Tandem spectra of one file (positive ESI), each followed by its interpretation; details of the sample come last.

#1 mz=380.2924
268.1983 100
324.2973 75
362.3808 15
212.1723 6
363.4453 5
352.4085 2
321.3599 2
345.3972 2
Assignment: Composition C26H38NO+; not identified further. A better scan would help confirm this. Much of the strong signal is not assigned to this ion. It comes off at 27.3 min.

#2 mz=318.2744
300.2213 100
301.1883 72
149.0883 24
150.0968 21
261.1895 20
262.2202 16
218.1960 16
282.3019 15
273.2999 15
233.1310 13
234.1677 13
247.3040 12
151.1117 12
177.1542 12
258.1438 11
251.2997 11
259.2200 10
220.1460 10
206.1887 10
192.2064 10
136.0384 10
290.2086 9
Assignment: Composition C19H37NNaO+; not identified further. Another ion of the same compound would help confirm this. It comes off at 26.1 min.

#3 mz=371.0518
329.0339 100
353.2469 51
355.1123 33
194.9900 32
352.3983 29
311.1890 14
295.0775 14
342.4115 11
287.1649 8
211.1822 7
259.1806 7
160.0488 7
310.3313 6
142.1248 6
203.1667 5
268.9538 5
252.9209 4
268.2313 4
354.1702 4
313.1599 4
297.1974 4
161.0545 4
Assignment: Likely metal adduct ion. A better scan would help confirm this. It comes off at 26.5 min.

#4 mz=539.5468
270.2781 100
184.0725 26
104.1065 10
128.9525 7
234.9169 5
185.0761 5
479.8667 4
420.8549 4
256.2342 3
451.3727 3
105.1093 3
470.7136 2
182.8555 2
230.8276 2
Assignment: Best ion formula, uncertain: C34H71N2O2+. It comes off at 26.4 min.
Peak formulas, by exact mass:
- 104.1065 = C5H14NO+
- 270.2781 = C17H36NO+

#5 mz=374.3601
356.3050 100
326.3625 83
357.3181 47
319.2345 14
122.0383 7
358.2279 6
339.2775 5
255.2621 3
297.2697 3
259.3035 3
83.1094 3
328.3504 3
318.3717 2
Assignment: Best ion formula, uncertain: C22H48NO3+. A better scan would help confirm this. It comes off at 26.2 min.

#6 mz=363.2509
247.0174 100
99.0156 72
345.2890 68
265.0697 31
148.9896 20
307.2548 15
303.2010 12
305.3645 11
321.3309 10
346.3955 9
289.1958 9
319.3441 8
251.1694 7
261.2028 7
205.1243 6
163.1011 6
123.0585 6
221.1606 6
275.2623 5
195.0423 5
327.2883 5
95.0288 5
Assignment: Composition C22H35O4+; not identified further. A better scan would help confirm this. Much of the strong signal is not assigned to this ion. It comes off at 26.3 min.

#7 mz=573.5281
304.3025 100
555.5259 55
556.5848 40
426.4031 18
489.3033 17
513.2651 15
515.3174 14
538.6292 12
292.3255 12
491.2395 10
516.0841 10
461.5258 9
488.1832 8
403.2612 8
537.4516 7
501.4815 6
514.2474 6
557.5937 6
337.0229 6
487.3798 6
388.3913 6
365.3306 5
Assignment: Best ion formula, uncertain: C35H70N2NaO2+. Another ion of the same compound would help confirm this. It comes off at 26.5 min.

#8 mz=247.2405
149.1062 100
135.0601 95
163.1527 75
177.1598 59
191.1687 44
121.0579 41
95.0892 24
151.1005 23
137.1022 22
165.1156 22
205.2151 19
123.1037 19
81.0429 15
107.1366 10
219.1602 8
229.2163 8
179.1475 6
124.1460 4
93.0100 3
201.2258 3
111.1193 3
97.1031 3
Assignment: Composition C18H31+; not identified further. A better scan would help confirm this. Much of the strong signal is not assigned to this ion. It comes off at 26.7 min.

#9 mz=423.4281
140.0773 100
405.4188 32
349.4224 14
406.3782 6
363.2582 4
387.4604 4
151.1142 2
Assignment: Best ion formula, uncertain: C27H55N2O+. A better scan would help confirm this. Much of the strong signal is not assigned to this ion. It comes off at 26.7 min.

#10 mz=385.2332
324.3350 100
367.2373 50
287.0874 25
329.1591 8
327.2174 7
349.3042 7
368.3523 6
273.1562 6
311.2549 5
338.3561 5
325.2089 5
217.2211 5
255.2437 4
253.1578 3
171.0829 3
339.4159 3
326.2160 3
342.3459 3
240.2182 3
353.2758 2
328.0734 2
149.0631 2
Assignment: Best ion formula, uncertain: C22H34NaO4+. A better scan would help confirm this. It comes off at 26.9 min.

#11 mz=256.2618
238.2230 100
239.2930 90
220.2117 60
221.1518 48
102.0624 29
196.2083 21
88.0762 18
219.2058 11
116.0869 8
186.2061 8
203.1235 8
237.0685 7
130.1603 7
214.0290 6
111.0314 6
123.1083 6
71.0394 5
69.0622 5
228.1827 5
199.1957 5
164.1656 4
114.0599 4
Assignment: Best ion formula, uncertain: C16H34NO+. Much of the strong signal is not assigned to this ion. It comes off at 26.4 min.

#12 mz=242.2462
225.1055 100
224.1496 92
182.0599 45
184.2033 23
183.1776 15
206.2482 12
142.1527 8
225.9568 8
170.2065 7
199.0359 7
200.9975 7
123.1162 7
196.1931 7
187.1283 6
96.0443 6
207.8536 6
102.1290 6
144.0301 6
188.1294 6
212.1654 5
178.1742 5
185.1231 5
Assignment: Composition C15H32NO+; not identified further. A better scan would help confirm this. Much of the strong signal is not assigned to this ion. It comes off at 27.3 min.

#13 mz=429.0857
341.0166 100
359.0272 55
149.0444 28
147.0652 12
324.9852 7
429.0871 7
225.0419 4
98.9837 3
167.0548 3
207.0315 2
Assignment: Likely siloxane background ion. It comes off at 27.1 min.

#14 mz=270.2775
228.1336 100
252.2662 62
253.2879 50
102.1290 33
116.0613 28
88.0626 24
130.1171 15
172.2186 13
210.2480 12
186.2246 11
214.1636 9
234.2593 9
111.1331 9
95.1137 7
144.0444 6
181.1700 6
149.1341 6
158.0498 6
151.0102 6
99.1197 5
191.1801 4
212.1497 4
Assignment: Best ion formula, uncertain: C17H36NO+. It comes off at 26.8 min.

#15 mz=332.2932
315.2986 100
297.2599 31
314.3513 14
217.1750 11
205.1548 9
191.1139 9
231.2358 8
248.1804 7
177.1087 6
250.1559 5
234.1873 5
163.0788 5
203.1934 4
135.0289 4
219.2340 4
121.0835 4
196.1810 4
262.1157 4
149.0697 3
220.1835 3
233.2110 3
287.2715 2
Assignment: Best ion formula, uncertain: C22H38NO+. A better scan would help confirm this. Much of the strong signal is not assigned to this ion. It comes off at 26.1 min.

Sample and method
Organism: Homo sapiens
MS platform: LTQ Orbitrap Velos
Treatment: MERS-CoV delta16 mutant infection
Method: lipidomics, positive mode
Material: Calu-3 2B4 cells
Time: 7 hours
Project: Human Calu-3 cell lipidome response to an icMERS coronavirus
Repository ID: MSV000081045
